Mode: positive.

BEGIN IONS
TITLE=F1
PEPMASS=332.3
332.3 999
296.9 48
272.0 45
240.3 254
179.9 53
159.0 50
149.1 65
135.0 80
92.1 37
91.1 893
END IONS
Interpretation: Likely Benzyl-dimethyl-tetradecylammonium, CCCCCCCCCCCCCC[N+](C)(C)Cc1ccccc1 or a close isomer (C23H42N, [M]+). This scan alone may not settle the call. (p = 0.74). Eluted at 4.0 min.
Structure candidates, most likely first: 0.42 Benzyl-dimethyl-tetradecylammonium, CCCCCCCCCCCCCC[N+](C)(C)Cc1ccccc1 as [M]+; 0.06 Piptamine(antibiotic), CCCCCCCCCCCCCCCN(C)Cc1ccccc1 as [M+H]+; 0.05 N-benzylhexadecan-1-amine, CCCCCCCCCCCCCCCCNCc1ccccc1 as [M+H]+; 0.47 none of these

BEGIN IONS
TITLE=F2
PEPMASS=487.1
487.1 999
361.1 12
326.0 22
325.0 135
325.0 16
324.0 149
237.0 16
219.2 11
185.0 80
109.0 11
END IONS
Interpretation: Tentatively Hyperoside, O=c1c(OC2OC(CO)C(O)C(O)C2O)c(-c2ccc(O)c(O)c2)oc2cc(O)cc(O)c12 or a related isomer (C21H20O12, [M+Na]+). Likely class: Flavonoids. (p = 0.58). Eluted at 2.3 min.
Structure candidates for C21H20O12 [M+Na]+, most likely first: 0.10 Hyperoside, O=c1c(OC2OC(CO)C(O)C(O)C2O)c(-c2ccc(O)c(O)c2)oc2cc(O)cc(O)c12; 0.05 O=c1c(OC2OCC(O)C(O)C2(O)CO)c(-c2ccc(O)c(O)c2)oc2cc(O)cc(O)c12; 0.04 O=c1c(OC2OC(CO)C(O)C(O)C2O)c(-c2cc(O)cc(O)c2)oc2cc(O)cc(O)c12; 0.03 O=c1oc2cc(O)cc(O)c2c(-c2ccc(O)c(O)c2)c1OC1OC(CO)C(O)C(O)C1O; 0.78 none of these

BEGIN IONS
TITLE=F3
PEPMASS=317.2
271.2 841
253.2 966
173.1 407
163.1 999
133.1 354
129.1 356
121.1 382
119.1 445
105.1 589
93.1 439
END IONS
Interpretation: The ion is C20H29O3+. Eluted at 3.7 min.

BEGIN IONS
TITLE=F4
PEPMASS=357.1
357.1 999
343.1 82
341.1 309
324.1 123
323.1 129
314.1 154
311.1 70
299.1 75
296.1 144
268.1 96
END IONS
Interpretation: Likely formula C19H16O7 ([M+H]+, ion C19H17O7+). (p = 0.79). Eluted at 3.4 min.

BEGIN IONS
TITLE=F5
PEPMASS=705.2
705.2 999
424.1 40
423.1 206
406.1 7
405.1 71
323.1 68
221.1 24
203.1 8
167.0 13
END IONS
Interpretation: Tentatively COc1cc(C=CC(=O)OCC2OC(OC3(CO)OC(CO)C(O)C3OC(=O)c3ccc(O)cc3)C(O)C(O)C2O)cc(OC)c1OC or a related isomer (C31H38O17, [M+Na]+). Likely class: Cinnamic acids and derivatives. (p = 0.53). Eluted at 2.5 min.
Structure candidates for C31H38O17 [M+Na]+, most likely first: 0.29 Tenuifoliside A, COc1cc(C=CC(=O)OC2C(O)C(CO)OC2(CO)OC2OC(COC(=O)c3ccc(O)cc3)C(O)C(O)C2O)cc(OC)c1OC; 0.11 COc1cc(C=CC(=O)OCC2OC(OC3(CO)OC(CO)C(O)C3OC(=O)c3ccc(O)cc3)C(O)C(O)C2O)cc(OC)c1OC; 0.60 none of these

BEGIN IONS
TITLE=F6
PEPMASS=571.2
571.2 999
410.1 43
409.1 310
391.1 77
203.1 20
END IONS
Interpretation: Likely Sibiricose A6, COc1cc(C=CC(=O)OC2C(O)C(CO)OC2(CO)OC2OC(CO)C(O)C(O)C2O)cc(OC)c1O or a close isomer (C23H32O15, [M+Na]+). (p = 0.90). Eluted at 2.0 min.

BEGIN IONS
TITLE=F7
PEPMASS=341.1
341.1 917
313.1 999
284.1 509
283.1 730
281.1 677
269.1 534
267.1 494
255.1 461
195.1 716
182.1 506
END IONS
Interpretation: Tentative composition C20H21O5+. (p = 0.53). Eluted at 4.2 min.

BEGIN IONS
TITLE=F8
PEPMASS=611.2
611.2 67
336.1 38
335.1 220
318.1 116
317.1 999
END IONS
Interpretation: Tentative composition C38H36NaO6+. (p = 0.51). Eluted at 4.1 min.

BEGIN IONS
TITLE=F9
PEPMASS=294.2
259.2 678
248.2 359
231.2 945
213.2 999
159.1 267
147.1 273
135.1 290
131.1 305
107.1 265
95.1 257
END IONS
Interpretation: The ion is C17H28NO3+. (p = 0.99). Eluted at 3.0 min.

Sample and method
MS platform: Maxis II HD Bruker q-TOF
Run type: standard
Data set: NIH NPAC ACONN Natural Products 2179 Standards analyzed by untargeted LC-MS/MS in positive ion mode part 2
